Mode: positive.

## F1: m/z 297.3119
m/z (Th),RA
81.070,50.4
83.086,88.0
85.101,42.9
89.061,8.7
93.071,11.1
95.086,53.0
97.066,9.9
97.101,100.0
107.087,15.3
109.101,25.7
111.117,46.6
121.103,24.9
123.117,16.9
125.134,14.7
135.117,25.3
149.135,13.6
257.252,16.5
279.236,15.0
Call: Small ions: 97.101 C7H13+, 97.066 C6H9O+, 95.086 C7H11+, 89.061 C4H9O2+, 85.101 C6H13+, 83.086 C6H11+, 81.070 C6H9+. Observed at 0.4 min.

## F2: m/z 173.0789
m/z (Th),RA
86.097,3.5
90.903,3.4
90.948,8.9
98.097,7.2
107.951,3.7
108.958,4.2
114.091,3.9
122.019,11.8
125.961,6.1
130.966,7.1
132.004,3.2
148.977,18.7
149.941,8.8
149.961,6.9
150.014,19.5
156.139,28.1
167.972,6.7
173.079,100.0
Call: Not annotated. Observed at 0.6 min.

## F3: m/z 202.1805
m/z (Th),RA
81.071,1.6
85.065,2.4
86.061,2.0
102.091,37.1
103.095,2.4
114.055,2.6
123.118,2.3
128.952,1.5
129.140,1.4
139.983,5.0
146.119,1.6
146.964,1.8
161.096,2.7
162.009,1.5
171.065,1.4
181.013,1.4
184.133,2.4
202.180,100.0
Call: C11H24NO2+; most likely C11H23NO2 as [M+H]+. No structure assigned. A better scan would help confirm this. Observed at 0.6 min.
Peak assignments: m/z 81.071 C6H9+; m/z 85.065 C5H9O+; m/z 86.061 C4H8NO+; m/z 102.091 C5H12NO+; m/z 202.180 C11H24NO2+ precursor

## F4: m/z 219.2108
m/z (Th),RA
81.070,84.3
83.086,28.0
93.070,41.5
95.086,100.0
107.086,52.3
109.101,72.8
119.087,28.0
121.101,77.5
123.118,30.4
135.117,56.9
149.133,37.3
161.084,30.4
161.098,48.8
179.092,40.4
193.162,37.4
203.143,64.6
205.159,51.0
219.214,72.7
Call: Ion formula C16H27+; adduct and structure open. Observed at 0.2 min.

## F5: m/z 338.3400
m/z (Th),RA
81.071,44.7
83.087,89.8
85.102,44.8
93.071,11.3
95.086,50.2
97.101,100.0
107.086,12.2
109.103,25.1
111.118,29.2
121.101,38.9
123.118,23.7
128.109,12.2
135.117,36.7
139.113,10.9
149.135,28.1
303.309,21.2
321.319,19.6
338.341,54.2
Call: Ion formula C22H44NO+; adduct and structure open. Likely class: Fatty Acyls. A better scan would help confirm this. Observed at 0.2 min.
Peak assignments: m/z 81.071 C6H9+; m/z 83.087 C6H11+; m/z 85.102 C6H13+; m/z 93.071 C7H9+; m/z 95.086 C7H11+; m/z 97.101 C7H13+; m/z 107.086 C8H11+; m/z 338.341 C22H44NO+ precursor

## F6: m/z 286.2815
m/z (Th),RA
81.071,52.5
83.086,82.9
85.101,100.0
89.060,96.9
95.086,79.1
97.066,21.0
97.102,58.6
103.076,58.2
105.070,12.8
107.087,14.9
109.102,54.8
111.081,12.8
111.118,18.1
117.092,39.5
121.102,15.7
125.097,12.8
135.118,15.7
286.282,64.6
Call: Small ions: 85.101 C6H13+, 83.086 C6H11+. Observed at 0.5 min.

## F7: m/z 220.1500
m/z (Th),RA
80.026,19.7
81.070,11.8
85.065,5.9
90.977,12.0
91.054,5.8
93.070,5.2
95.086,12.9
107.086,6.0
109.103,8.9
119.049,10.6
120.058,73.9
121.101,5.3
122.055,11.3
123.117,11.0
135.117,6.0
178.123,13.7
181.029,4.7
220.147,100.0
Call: Small ions: 85.065 C5H9O+. Observed at 0.6 min.

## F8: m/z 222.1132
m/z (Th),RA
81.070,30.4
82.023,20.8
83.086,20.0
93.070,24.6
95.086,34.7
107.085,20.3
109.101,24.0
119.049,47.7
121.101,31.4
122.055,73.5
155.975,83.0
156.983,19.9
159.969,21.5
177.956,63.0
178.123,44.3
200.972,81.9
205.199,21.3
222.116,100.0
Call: Mass differences fit CO2 to 178.123, C5H7NO3 to 93.070. Small ions: 109.101 C8H13+, 107.085 C8H11+, 95.086 C7H11+, 93.070 C7H9+, 83.086 C6H11+, 81.070 C6H9+. Observed at 0.6 min.

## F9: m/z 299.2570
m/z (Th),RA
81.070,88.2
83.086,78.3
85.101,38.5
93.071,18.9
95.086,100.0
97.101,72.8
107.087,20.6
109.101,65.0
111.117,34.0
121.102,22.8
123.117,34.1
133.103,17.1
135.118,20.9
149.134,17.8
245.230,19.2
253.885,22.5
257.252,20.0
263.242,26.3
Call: Ion formula probably C18H35O3+. Observed at 0.6 min.
Peak assignments: m/z 81.070 C6H9+; m/z 83.086 C6H11+; m/z 85.101 C6H13+; m/z 93.071 C7H9+; m/z 95.086 C7H11+; m/z 97.101 C7H13+; m/z 109.101 C8H13+; m/z 111.117 C8H15+

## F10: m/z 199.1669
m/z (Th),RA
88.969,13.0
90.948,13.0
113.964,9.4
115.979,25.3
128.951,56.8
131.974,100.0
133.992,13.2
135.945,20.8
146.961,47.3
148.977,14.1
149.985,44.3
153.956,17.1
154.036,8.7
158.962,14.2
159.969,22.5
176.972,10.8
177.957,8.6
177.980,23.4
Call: Unknown. Observed at 0.5 min.

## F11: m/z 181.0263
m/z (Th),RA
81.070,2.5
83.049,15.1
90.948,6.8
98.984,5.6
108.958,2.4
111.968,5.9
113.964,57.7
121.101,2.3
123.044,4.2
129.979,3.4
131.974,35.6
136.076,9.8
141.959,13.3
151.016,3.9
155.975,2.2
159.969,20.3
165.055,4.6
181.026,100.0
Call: Ion formula probably C5H10O5P+. The call may need more than this one scan. Much of the strong signal is not assigned to this ion. Observed at 0.6 min.

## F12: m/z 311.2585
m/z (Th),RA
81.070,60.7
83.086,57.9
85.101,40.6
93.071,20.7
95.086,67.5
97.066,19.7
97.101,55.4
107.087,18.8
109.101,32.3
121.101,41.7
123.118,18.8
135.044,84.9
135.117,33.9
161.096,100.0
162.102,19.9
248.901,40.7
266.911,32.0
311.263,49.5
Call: Probably MG 16:1, C19H36O4, as [M+H-H2O]+. Observed at 0.6 min.
Peak assignments: m/z 81.070 C6H9+; m/z 83.086 C6H11+; m/z 85.101 C6H13+; m/z 93.071 C7H9+; m/z 95.086 C7H11+; m/z 97.066 C6H9O+; m/z 97.101 C7H13+; m/z 107.087 C8H11+; m/z 109.101 C8H13+; m/z 161.096 C11H13O+

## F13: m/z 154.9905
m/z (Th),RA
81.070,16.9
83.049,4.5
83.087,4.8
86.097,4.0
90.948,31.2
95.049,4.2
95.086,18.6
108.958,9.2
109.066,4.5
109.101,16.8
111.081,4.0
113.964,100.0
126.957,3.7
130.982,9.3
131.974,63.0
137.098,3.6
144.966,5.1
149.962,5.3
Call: Reads as iron adduct ion (FeC4H7N2O+). Observed at 0.6 min.

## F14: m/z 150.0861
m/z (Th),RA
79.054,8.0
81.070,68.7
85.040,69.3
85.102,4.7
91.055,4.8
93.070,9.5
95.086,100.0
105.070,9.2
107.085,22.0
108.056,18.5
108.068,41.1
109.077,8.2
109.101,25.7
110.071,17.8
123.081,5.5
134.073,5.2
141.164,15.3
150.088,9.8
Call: Unknown. Observed at 0.4 min.

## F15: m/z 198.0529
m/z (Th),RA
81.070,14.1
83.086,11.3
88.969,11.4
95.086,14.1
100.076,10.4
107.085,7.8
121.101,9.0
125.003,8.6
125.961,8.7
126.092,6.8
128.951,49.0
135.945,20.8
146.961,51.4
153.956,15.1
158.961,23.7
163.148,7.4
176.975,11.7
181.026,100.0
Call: Mass differences fit NH3 to 181.026, H3PO4 to 100.076. Observed at 0.6 min.

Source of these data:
Organisms in the study include: Homo sapiens, Propionibacterium acnes
Acquired on: Q Exactive
Preparation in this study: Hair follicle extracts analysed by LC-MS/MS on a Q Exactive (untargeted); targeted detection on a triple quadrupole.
Material: hair follicle extract
Title: hair follicles propimycin detection
